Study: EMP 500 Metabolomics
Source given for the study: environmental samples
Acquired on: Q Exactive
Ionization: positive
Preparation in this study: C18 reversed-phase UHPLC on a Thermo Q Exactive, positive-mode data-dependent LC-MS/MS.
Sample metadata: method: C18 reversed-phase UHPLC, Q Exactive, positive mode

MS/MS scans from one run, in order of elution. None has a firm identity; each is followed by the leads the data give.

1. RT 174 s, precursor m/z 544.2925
TALL [above 50% of base peak] at m/z 319.2416 [C24H31+] 408.2894 490.2618 [C27H40NO5S+].
MEDIUM [15-50%] at m/z 126.0548 [C6H8NO2+] 128.0705 [C6H10NO2+] 202.0645 [C15H8N+] 295.2410 [C22H31+] 409.2933 444.3106 [C27H42NO4+].
SHORT [below 15%] at m/z 70.0654 [C4H8N+] 81.0699 [C6H9+] 107.0855 [C8H11+] 145.1010 [C11H13+] 154.0857 [C8H12NO2+] 159.1167 [C12H15+] 185.1322 [C14H17+] 199.1477 [C15H19+] 208.0270 [C6H10NO5S+] 209.1322 [C16H17+] 213.1637 [C16H21+] 289.1795 [C18H25O3+] 293.2261 [C22H29+] 337.2521 [C24H33O+] 363.2170 [C21H31O5+] 426.3002 462.3241 491.2664 526.2817 [C27H44NO7S+].
Result: Tentative composition C27H46NO8S+. Confidence 0.57.

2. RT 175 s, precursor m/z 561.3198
TALL [above 50% of base peak] at m/z 289.1793 [C18H25O3+] 363.2165 [C21H31O5+] 490.2577 [C24H42O8S+•].
MEDIUM [15-50%] at m/z 70.0653 [C4H8N+] 81.0700 [C6H9+] 109.0647 [C7H9O+] 126.0550 [C6H8NO2+] 202.0647 [C15H8N+] 271.1694 [C18H23O2+] 290.1827 319.2419 337.2514 347.2222 [C21H31O4+] 364.2196 408.2889 444.3088 462.2666 [C26H40NO4S+].
SHORT [below 15%] at m/z 67.0545 [C5H7+] 86.0965 [C5H12N+] 107.0853 [C8H11+] 119.0853 [C9H11+] 126.0216 [C2H8NO3S+] 127.0323 [C5H7N2S+] 128.0704 [C6H10NO2+] 145.1012 [C11H13+] 159.1170 [C12H15+] 163.0752 [C10H11O2+] 273.1829.
Result: Tentative composition C27H49N2O8S+. Another ion of the same compound would help confirm this. Confidence 0.54.

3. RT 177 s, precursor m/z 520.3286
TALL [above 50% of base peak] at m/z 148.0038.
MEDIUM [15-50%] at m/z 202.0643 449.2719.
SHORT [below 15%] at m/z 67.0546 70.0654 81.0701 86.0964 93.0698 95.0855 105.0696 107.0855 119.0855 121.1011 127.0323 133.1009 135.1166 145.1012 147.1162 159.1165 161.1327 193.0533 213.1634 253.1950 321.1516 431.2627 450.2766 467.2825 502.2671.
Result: Small ions: 145.1012 C11H13+, 107.0855 C8H11+, 105.0696 C8H9+, 95.0855 C7H11+, 93.0698 C7H9+, 86.0964 C5H12N+, 81.0701 C6H9+, 70.0654 C4H8N+. No confident formula. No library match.
